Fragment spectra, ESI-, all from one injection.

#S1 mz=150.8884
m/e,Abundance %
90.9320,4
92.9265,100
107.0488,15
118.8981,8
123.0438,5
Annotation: Reads as inorganic or metal-containing ion. Estimated probability 0.80. The spectrum may be mixed. RT = 0.9 min CE 21.5.

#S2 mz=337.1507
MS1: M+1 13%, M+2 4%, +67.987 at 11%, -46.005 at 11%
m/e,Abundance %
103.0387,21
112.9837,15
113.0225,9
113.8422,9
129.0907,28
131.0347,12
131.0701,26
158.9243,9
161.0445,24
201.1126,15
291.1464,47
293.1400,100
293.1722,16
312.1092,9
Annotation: Ion formula probably C14H25O9-. A better scan would help confirm this. RT = 1.0 min CE 21.5.

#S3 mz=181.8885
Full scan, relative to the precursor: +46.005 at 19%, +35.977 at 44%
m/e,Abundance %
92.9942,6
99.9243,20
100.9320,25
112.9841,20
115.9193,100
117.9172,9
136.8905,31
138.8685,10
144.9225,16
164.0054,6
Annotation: Reads as inorganic or metal-containing ion. Estimated probability 0.80. RT = 1.3 min CE 21.5.

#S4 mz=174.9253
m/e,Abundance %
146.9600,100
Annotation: Reads as inorganic or metal-containing ion. Estimated probability 0.80. The spectrum may be mixed. RT = 1.5 min CE 21.5.

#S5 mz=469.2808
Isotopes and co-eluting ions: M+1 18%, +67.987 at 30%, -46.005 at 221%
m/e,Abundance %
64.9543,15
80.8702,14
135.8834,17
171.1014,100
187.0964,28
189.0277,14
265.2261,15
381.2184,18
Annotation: Ion formula probably C25H41O8-. This ion alone may not settle the call. RT = 1.6 min CE 21.5.

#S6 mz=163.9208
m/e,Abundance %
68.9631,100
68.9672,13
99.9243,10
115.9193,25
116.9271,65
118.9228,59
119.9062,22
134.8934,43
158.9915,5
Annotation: Reads as inorganic or metal-containing ion. Estimated probability 0.80. The spectrum may be mixed. RT = 2.0 min CE 21.5.

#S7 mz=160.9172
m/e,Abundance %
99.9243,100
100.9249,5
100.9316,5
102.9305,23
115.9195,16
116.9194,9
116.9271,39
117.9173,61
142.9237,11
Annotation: Reads as inorganic or metal-containing ion. Estimated probability 0.80. The spectrum may be mixed. RT = 5.7 min CE 21.5.

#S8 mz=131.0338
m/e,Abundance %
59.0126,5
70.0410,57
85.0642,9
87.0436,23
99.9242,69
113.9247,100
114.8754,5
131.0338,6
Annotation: No confident formula. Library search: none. The spectrum may be mixed. RT = 6.0 min CE 21.5.

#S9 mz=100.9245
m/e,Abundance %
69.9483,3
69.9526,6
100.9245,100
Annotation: Reads as inorganic or metal-containing ion. A better scan would help confirm this. Estimated probability 0.78. The spectrum may be mixed. RT = 6.5 min CE 21.5.

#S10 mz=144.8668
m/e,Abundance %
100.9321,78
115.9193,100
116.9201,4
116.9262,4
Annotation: Reads as inorganic or metal-containing ion. Estimated probability 0.80. The spectrum may be mixed. RT = 7.6 min CE 21.5.

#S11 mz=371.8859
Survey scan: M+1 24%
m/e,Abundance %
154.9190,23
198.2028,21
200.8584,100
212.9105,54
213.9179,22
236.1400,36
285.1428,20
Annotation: Reads as inorganic or metal-containing ion. A better scan would help confirm this. Estimated probability 0.78. RT = 7.7 min CE 21.5.

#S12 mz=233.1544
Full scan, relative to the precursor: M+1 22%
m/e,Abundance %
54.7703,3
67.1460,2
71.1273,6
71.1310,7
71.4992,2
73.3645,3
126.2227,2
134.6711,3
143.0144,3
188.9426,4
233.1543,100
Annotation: Ion formula probably C15H21O2-. This ion alone may not settle the call. RT = 8.3 min CE 21.5.

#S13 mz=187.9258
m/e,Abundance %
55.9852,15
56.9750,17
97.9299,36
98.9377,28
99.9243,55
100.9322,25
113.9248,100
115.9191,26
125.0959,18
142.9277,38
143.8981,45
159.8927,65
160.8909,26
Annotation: Reads as inorganic or metal-containing ion. Estimated probability 0.80. RT = 9.1 min CE 21.5.

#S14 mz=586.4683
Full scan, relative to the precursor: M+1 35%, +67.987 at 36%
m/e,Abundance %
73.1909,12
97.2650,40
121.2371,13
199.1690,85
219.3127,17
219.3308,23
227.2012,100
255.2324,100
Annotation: Ion formula probably C33H64NO7-. Estimated probability 0.78. RT = 11.3 min CE 21.5.
Annotated peaks: m/z 227.2012 C14H27O2- | m/z 255.2324 C16H31O2-

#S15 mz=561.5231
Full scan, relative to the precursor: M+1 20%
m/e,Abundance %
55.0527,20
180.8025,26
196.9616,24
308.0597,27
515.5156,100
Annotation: Reads as inorganic or metal-containing ion. Estimated probability 0.65. RT = 12.2 min CE 21.5.

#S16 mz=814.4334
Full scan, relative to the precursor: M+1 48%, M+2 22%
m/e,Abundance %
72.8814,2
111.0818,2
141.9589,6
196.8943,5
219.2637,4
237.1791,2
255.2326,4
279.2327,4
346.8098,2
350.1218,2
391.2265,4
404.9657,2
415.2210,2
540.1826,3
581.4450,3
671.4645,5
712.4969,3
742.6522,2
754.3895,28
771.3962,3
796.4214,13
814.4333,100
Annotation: Neutral losses: H2O to 796.4214. No confident formula. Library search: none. RT = 13.5 min CE 21.5.

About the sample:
Source: Solanum lycopersicum
Acquired on: Thermo Q Exactive Plus Orbitrap
Method: C30 reversed phase, negative mode
Treatment: control (no waterlogging)
Strain: Moneymaker
Material: roots
Extract: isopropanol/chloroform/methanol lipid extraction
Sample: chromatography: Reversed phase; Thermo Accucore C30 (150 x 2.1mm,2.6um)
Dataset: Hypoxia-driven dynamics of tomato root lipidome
